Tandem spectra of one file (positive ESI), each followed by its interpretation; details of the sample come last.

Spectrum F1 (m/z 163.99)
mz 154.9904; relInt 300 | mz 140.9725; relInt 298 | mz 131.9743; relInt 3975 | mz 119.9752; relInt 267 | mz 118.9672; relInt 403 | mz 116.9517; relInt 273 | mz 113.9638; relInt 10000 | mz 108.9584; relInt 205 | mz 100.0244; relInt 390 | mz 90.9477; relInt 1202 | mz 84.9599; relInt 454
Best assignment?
Likely inorganic or metal-containing ion. Estimated probability 0.80. RT 788 s.

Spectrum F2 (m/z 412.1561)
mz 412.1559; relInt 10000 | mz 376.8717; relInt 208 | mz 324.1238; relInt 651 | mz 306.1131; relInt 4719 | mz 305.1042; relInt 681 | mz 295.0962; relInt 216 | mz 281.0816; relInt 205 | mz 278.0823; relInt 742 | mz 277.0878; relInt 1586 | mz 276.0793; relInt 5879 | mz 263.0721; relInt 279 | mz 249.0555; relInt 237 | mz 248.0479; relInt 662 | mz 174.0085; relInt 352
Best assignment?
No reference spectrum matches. No confident formula. RT 794 s.

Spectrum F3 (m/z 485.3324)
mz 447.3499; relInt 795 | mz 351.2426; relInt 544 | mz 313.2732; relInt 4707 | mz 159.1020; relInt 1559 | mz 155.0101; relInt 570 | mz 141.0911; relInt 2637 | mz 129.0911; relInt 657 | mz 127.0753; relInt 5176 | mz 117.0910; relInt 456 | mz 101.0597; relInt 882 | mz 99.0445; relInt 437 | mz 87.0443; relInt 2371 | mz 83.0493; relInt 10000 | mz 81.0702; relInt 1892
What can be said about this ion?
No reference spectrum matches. No confident formula. Small ions: 141.0911 C8H13O2+, 87.0443 C4H7O2+, 83.0493 C5H7O+. RT 794 s.

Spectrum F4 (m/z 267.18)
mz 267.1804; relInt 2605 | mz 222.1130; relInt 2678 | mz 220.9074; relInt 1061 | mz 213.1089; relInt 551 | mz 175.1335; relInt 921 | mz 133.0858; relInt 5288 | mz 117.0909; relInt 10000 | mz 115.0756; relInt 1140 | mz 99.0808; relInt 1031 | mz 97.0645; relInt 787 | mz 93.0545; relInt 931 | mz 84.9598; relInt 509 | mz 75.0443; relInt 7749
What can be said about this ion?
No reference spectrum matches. No confident formula. Small ions: 99.0808 C6H11O+, 93.0545 C3H9O3+, 75.0443 C3H7O2+. RT 804 s.

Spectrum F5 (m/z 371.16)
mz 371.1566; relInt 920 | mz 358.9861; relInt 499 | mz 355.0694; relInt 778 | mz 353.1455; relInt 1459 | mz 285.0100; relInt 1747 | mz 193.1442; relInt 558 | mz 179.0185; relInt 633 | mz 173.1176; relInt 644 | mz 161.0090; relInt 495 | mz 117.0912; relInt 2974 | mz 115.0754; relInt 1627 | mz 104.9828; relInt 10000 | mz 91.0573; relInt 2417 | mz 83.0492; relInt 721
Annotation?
Reads as magnesium adduct ion (MgC16H29NO5S+). Estimated probability 0.52. RT 807 s.

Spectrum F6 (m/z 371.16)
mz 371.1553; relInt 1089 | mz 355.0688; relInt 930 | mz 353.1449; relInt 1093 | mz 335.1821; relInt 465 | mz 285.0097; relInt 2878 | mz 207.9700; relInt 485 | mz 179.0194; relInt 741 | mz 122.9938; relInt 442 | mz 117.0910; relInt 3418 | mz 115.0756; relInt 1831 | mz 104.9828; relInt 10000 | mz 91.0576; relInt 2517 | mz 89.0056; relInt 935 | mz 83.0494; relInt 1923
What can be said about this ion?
Reads as magnesium adduct ion (MgC16H29NO5S+). Estimated probability 0.52. RT 847 s.

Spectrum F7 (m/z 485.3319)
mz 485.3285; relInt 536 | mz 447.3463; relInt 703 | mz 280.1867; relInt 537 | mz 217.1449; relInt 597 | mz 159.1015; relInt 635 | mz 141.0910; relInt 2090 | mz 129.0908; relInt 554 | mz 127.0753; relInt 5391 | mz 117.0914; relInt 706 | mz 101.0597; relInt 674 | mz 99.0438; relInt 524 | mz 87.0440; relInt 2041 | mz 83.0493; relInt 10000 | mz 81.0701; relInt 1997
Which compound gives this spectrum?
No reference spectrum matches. No confident formula. Small ions: 87.0440 C4H7O2+, 83.0493 C5H7O+, 81.0701 C6H9+. RT 885 s.

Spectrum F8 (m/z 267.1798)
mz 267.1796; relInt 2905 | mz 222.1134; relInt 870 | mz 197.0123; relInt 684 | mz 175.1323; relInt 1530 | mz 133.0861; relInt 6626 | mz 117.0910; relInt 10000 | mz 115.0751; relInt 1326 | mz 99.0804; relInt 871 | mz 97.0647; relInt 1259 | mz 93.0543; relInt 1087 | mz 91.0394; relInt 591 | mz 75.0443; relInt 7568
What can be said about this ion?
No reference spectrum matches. No confident formula. Small ions: 133.0861 C6H13O3+, 117.0910 C6H13O2+, 75.0443 C3H7O2+. Often a marker: 133.0861 (polyethylene glycol unit); isomers are possible. RT 886 s.

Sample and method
Source given for the study: environmental samples
Mass spectrometer: Q Exactive
Study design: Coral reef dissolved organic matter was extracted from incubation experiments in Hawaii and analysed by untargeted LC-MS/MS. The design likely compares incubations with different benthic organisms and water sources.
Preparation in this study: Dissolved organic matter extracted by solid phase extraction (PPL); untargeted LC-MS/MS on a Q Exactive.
Setting: coral reef incubation experiment
Extract: solid phase extraction PPL
Material: coral reef dissolved organic matter (PPL extract)
Title: Coral reef DOM - REACTOME Hawaii 2017
Keywords: Coral, Incubation, Marine DOM
